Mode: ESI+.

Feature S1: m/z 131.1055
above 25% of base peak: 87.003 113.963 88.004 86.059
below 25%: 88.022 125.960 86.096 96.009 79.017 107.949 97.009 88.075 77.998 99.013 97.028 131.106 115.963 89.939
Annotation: By mass alone: 88.075 C4H10NO+, 86.096 C5H12N+, 86.059 C4H8NO+. Often a marker: 86.096 (leucine or isoleucine immonium); isomers are possible. Elutes at 1.5 min.

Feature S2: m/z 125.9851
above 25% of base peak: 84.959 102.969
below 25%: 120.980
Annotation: Probably not a sample metabolite as such: calcium adduct ion, CaC3H4NO2+. Elutes at 1.6 min.

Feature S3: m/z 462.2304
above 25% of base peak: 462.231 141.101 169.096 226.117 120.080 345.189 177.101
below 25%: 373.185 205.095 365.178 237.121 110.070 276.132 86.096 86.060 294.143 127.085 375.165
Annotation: Ranked ion formulas (unconfirmed): C22H32N5O6+ 0.71. Top candidate: [M+H]+ of C22H31N5O6. Assuming C22H32N5O6+: fragment formulas: 373.185 C19H25N4O4+, 365.178 C17H25N4O5+, 345.189 C18H25N4O3+, 294.143 C14H20N3O4+, 276.132 C14H18N3O3+, 237.121 C12H17N2O3+, 226.117 C10H16N3O3+, 205.095 C11H13N2O2+, 177.101 C10H13N2O+, 169.096 C8H13N2O2+, 141.101 C7H13N2O+, 127.085 C6H11N2O+, 120.080 C8H10N+, 110.070 C5H8N3+, 86.096 C5H12N+, 86.060 C4H8NO+. Elutes at 1.7 min.

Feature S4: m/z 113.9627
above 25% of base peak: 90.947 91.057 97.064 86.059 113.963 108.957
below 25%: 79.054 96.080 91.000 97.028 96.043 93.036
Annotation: Not annotated. Elutes at 1.7 min.

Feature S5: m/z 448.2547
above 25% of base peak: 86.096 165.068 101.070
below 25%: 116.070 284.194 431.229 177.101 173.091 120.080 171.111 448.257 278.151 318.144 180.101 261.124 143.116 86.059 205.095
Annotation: Likely formula C19H37N5O5S ([M+H]+, ion C19H38N5O5S+). Elutes at 1.7 min.
Peak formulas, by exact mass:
86.059 = C4H8NO+
86.096 = C5H12N+
101.070 = C4H9N2O+
116.070 = C5H10NO2+
120.080 = C8H10N+
143.116 = C7H15N2O+
171.111 = C8H15N2O2+
173.091 = C7H13N2O3+
177.101 = C10H13N2O+
180.101 = C10H14NO2+
205.095 = C11H13N2O2+
261.124 = C11H21N2O3S+ (C8H17N3O2 lost)
278.151 = C11H24N3O3S+ (C8H14N2O2 lost)
284.194 = C14H26N3O3+ (C5H12N2O2S lost)
431.229 = C19H35N4O5S+ (NH3 lost)
448.257 = precursor

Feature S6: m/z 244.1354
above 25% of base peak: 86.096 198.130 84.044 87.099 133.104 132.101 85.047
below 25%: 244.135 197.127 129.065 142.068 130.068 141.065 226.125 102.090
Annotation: Ion formula probably C11H19N2O4+. The selected precursor is its M+1 isotope peak. Elutes at 1.8 min.

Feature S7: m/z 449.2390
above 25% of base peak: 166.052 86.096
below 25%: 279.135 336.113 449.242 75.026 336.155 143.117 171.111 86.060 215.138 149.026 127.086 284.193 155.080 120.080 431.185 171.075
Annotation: Likely formula C19H36N4O6S ([M+H]+, ion C19H37N4O6S+). Class: Polypeptides. Elutes at 1.8 min.
Peak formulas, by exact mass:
75.026 = C3H7S+
86.060 = C4H8NO+
86.096 = C5H12N+
127.086 = C6H11N2O+
143.117 = C7H15N2O+
149.026 = C5H9O3S+
166.052 = C5H12NO3S+
171.111 = C8H15N2O2+
215.138 = C10H19N2O3+
279.135 = C11H23N2O4S+ (C8H14N2O2 lost)
336.155 = C13H26N3O5S+ (C6H11NO lost)
449.242 = precursor
Ranked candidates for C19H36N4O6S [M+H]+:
CC(C)CC(N)C(=O)NCC(=O)NC(CC(C)C)C(=O)NC(CCS(C)=O)C(=O)O (in silico) (0.08)
CCC(C)C(N)C(=O)NCC(=O)NC(CC(C)C)C(=O)NC(CCS(C)=O)C(=O)O (in silico) (0.03)
none of these (0.89)

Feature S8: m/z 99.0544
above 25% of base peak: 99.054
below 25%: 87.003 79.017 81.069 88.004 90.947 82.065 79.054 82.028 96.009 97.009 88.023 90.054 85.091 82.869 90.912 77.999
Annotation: The ion is C4H7N2O+. A better scan would help confirm this. Elutes at 1.8 min.

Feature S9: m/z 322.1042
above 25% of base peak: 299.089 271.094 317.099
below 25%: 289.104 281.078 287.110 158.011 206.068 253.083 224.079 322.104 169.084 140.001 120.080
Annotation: Reads as metal adduct ion. Elutes at 1.9 min.

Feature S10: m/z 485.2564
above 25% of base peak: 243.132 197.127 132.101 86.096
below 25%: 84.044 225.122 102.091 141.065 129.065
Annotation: Ion formula probably C22H37N4O8+. Class: Carboxylic acids and derivatives. Elutes at 1.9 min.
Peak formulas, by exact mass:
84.044 = C4H6NO+
86.096 = C5H12N+
102.091 = C5H12NO+
129.065 = C5H9N2O2+
132.101 = C6H14NO2+
141.065 = C6H9N2O2+
197.127 = C10H17N2O2+
225.122 = C11H17N2O3+
243.132 = C11H19N2O4+

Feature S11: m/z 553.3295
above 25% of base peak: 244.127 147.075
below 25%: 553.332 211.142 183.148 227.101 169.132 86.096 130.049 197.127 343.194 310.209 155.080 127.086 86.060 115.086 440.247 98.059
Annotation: Tentatively CC(C)CC(N)C(=O)N1CCCC1C(=O)NC(C(=O)N1CCCC1C(=O)NC(CCC(N)=O)C(=O)O)C(C)C or a related isomer (C26H44N6O7, [M+H]+). Elutes at 1.9 min.
Peak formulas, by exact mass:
86.096 = C5H12N+
130.049 = C5H8NO3+
147.075 = C5H11N2O3+
169.132 = C9H17N2O+
183.148 = C10H19N2O+
197.127 = C10H17N2O2+
211.142 = C11H19N2O2+
227.101 = C10H15N2O4+
244.127 = C10H18N3O4+
343.194 = C15H27N4O5+
553.332 = precursor
Ranked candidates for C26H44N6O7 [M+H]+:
CC(C)CC(N)C(=O)N1CCCC1C(=O)NC(C(=O)N1CCCC1C(=O)NC(CCC(N)=O)C(=O)O)C(C)C (0.53)
CCC(C)C(N)C(=O)N1CCCC1C(=O)NC(C(=O)N1CCCC1C(=O)NC(CCC(N)=O)C(=O)O)C(C)C (in silico) (0.07)
none of these (0.40)

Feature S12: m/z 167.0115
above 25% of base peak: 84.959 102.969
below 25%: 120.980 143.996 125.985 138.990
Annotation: Reads as inorganic or metal-containing ion. Elutes at 1.9 min.

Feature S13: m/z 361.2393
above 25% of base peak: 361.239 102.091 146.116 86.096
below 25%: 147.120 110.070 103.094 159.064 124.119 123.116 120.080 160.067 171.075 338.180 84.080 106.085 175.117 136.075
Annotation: Likely formula C18H33NO6 ([M+H]+, ion C18H34NO6+). The selected precursor is its M+1 isotope peak. Elutes at 1.9 min.

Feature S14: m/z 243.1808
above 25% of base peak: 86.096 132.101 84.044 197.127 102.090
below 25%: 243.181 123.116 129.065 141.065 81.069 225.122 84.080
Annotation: By mass alone: 141.065 C6H9N2O2+, 132.101 C6H14NO2+, 129.065 C5H9N2O2+, 123.116 C9H15+, 102.090 C5H12NO+, 86.096 C5H12N+, 84.044 C4H6NO+. Often a marker: 86.096 (leucine or isoleucine immonium), 84.044 (glutamate or glutamine fragment); isomers are possible. Elutes at 2.0 min.

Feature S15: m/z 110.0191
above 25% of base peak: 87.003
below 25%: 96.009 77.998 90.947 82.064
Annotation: Probably not a sample metabolite as such: magnesium adduct ion, MgC2H4N3O+. A better scan would help confirm this. Elutes at 2.0 min.

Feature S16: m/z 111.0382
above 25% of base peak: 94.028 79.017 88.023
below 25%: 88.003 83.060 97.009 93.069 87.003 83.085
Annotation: No annotation. Elutes at 2.0 min.

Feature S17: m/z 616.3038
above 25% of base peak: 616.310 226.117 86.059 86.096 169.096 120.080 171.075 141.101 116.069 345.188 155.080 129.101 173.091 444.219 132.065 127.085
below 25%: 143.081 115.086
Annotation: By mass alone: 173.091 C7H13N2O3+, 171.075 C7H11N2O3+, 169.096 C8H13N2O2+, 155.080 C7H11N2O2+, 143.081 C6H11N2O2+, 141.101 C7H13N2O+, 132.065 C5H10NO3+, 129.101 C6H13N2O+, 127.085 C6H11N2O+, 120.080 C8H10N+, 116.069 C5H10NO2+, 115.086 C5H11N2O+, 86.096 C5H12N+, 86.059 C4H8NO+. Often a marker: 120.080 (phenylalanine immonium), 86.096 (leucine or isoleucine immonium); isomers are possible. Elutes at 2.0 min.

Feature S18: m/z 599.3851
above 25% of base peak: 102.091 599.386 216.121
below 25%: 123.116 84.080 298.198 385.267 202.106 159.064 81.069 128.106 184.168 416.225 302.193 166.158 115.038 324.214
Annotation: Ranked ion formulas (unconfirmed): C31H55N2O9+ 0.55. Assuming C31H55N2O9+: peaks explained: 385.267 C20H37N2O5+, 298.198 C16H28NO4+, 216.121 C10H18NO4+, 202.106 C9H16NO4+, 184.168 C11H22NO+, 159.064 C7H11O4+, 128.106 C7H14NO+, 123.116 C9H15+, 102.091 C5H12NO+, 84.080 C5H10N+, 81.069 C6H9+. Elutes at 2.1 min.

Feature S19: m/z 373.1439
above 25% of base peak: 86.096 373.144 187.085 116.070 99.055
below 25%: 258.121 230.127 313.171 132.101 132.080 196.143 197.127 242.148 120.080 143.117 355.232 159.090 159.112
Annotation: By mass alone: 159.112 C7H15N2O2+, 159.090 C10H11N2+, 143.117 C7H15N2O+, 132.101 C6H14NO2+, 132.080 C9H10N+, 120.080 C8H10N+, 116.070 C5H10NO2+, 99.055 C4H7N2O+, 86.096 C5H12N+. Often a marker: 86.096 (leucine or isoleucine immonium); isomers are possible. Elutes at 2.1 min.

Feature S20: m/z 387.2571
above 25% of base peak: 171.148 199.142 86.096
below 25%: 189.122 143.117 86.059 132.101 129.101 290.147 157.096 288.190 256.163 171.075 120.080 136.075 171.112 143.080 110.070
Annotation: Likely formula C18H34N4O5 ([M+H]+, ion C18H35N4O5+). Class: Polypeptides. Elutes at 2.1 min.
Peak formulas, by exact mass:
86.059 = C4H8NO+
86.096 = C5H12N+
120.080 = C8H10N+
129.101 = C6H13N2O+
132.101 = C6H14NO2+
143.117 = C7H15N2O+
157.096 = C7H13N2O2+
171.075 = C7H11N2O3+
171.148 = C9H19N2O+
189.122 = C8H17N2O3+ (C10H18N2O2 lost)
199.142 = C10H19N2O2+ (C8H16N2O3 lost)
256.163 = C12H22N3O3+ (C6H13NO2 lost)
288.190 = C13H26N3O4+ (C5H9NO lost)

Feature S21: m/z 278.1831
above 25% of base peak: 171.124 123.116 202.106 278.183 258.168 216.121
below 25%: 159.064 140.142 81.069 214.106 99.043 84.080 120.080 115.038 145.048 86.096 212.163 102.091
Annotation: By mass alone: 140.142 C9H18N+, 123.116 C9H15+, 102.091 C5H12NO+, 99.043 C5H7O2+, 86.096 C5H12N+, 84.080 C5H10N+, 81.069 C6H9+. Elutes at 2.1 min.

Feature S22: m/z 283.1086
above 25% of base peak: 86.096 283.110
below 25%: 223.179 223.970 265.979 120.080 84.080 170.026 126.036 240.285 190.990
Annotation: Ion formula probably C13H19N2O3S+. Elutes at 2.1 min.
Peak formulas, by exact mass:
84.080 = C5H10N+ (C8H9NO3S lost)
86.096 = C5H12N+ (C8H7NO3S lost)
120.080 = C8H10N+ (C5H9NO3S lost)
126.036 = C6H8NS+ (C7H11NO3 lost)
170.026 = C7H8NO2S+ (C6H11NO lost)
283.110 = precursor
Ranked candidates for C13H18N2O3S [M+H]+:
N-(4-piperidin-1-ylsulfonylphenyl)acetamide, CC(=O)Nc1ccc(S(=O)(=O)N2CCCCC2)cc1 (0.14)
none of these (0.86)

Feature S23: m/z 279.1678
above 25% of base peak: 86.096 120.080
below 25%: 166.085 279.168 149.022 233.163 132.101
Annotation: Tentatively H-Leu-Phe-OH, CC(C)CC(N)C(=O)NC(Cc1ccccc1)C(=O)O or a related isomer (C15H22N2O3, [M+H]+). Class: Carboxylic acids and derivatives. Elutes at 2.1 min.
Peak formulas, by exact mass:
86.096 = C5H12N+ (C10H11NO3 lost)
120.080 = C8H10N+ (C7H13NO3 lost)
166.085 = C9H12NO2+ (C6H11NO lost)
279.168 = precursor
Ranked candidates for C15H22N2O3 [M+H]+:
H-Leu-Phe-OH, CC(C)CC(N)C(=O)NC(Cc1ccccc1)C(=O)O (0.53)
H-Ile-Phe, CCC(C)C(N)C(=O)NC(Cc1ccccc1)C(=O)O (0.06)
none of these (0.41)

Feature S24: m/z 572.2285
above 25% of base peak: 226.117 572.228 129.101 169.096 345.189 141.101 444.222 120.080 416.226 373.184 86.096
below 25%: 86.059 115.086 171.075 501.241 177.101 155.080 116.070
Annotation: Likely formula C25H35N5O9 ([M+Na]+, ion C25H35N5NaO9+). A better scan would help confirm this. Elutes at 2.1 min.
Peak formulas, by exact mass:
86.059 = C4H8NO+
86.096 = C5H12N+
115.086 = C5H11N2O+
116.070 = C5H10NO2+
120.080 = C8H10N+
129.101 = C6H13N2O+
141.101 = C7H13N2O+
155.080 = C7H11N2O2+
169.096 = C8H13N2O2+
171.075 = C7H11N2O3+
177.101 = C10H13N2O+
226.117 = C10H16N3O3+
444.222 = C22H30N5O5+ (C3H5NaO4 lost)
572.228 = precursor

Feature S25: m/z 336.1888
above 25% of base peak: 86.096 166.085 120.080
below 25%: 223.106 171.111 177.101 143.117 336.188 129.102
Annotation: Tentatively Ile-Gly-Phe, CCC(C)C(N)C(=O)NCC(=O)NC(Cc1ccccc1)C(=O)O or a related isomer (C17H25N3O4, [M+H]+). Class: Polypeptides. Elutes at 2.2 min.
Peak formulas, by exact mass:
86.096 = C5H12N+
120.080 = C8H10N+
143.117 = C7H15N2O+ (C10H11NO3 lost)
166.085 = C9H12NO2+ (C8H14N2O2 lost)
171.111 = C8H15N2O2+ (C9H11NO2 lost)
177.101 = C10H13N2O+ (C7H13NO3 lost)
223.106 = C11H15N2O3+ (C6H11NO lost)
336.188 = precursor
Ranked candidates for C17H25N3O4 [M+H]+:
Ile-Gly-Phe, CCC(C)C(N)C(=O)NCC(=O)NC(Cc1ccccc1)C(=O)O (0.60)
Leu-Gly-Phe, CC(C)CC(N)C(=O)NCC(=O)NC(Cc1ccccc1)C(=O)O (0.15)
none of these (0.25)

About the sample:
Species: Homo sapiens
Acquired on: Q Exactive
Clinical group: no disease reported
Extract: methanol-water (1:1)
Material: tooth powder
Method: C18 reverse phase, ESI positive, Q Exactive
Project: phase2 1000 teeth
Keywords: Teeth, Stains
Repository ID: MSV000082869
